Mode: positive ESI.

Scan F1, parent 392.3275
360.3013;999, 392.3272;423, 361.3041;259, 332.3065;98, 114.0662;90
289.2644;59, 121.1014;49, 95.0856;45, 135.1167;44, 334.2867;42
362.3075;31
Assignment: Tentative formulas, best first: C23H42N3O2+, score 0.34. Losses from the precursor: CH4O to 360.3013. Fragments with one fitting formula: 114.0662 C4H8N3O+. Eluted at 7.6 min.

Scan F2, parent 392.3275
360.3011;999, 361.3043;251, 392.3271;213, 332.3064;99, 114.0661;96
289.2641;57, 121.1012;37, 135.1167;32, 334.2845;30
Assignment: Tentative formulas, best first: C23H42N3O2+, score 0.33. Losses from the precursor: CH4O to 360.3011. Fragments with one fitting formula: 114.0661 C4H8N3O+. Eluted at 7.7 min.

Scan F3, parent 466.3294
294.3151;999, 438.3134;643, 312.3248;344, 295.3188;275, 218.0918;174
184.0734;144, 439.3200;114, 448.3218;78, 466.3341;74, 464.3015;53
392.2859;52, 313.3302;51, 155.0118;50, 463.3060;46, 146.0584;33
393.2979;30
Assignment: The ion is C23H49NO6P+. A better scan would help confirm this. Eluted at 7.8 min.

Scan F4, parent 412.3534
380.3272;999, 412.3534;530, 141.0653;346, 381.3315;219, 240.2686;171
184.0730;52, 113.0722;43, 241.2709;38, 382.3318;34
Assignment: Tentative formulas, best first: C23H46N3O3+, score 0.49. Losses from the precursor: CH4O to 380.3272. Fragments with one fitting formula: 141.0653 C6H9N2O2+. Eluted at 7.9 min.

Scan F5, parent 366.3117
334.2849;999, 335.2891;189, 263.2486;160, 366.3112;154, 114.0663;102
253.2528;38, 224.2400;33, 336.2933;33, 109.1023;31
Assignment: Ion C21H40N3O2+, likely [M+H]+ of C21H39N3O2; structure open. (p = 0.70). Eluted at 7.9 min.
Fragment ions: 114.0663 C4H8N3O+; 263.2486 C17H31N2+; 334.2849 C20H36N3O+ (CH4O lost); 366.3112 precursor

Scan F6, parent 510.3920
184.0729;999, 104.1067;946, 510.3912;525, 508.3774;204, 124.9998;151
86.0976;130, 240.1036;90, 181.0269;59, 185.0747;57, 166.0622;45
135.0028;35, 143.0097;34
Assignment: Probably LPC O-18:0, C26H56NO6P, as [M+H]+. (p = 0.76). Eluted at 7.9 min.
Fragment ions: 104.1067 C5H14NO+; 124.9998 C2H6O4P+; 166.0622 C5H13NO3P+; 181.0269 C5H10O5P+; 184.0729 C5H15NO4P+; 510.3912 precursor

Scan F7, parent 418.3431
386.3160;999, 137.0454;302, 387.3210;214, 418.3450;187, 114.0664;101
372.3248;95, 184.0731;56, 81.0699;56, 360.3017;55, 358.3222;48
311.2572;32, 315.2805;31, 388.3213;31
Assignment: Losses from the precursor: CH4O to 386.3160. Fragments with one fitting formula: 137.0454 C5H5N4O+, 114.0664 C4H8N3O+, 81.0699 C6H9+. Eluted at 7.9 min.

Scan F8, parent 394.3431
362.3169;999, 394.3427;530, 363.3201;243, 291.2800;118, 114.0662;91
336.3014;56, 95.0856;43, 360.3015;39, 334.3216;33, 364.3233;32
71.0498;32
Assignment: Tentative formulas, best first: C23H44N3O2+, score 0.30. Losses from the precursor: CH4O to 362.3169. Fragments with one fitting formula: 114.0662 C4H8N3O+. Eluted at 8.1 min.

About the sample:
Source given for the study: food metagenome
Instrument: maXis
Material: food and beverage
Extract: ethanol
Method: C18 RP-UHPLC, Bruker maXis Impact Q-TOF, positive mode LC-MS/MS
Project: Global Foodomics dataset 3500
Accession: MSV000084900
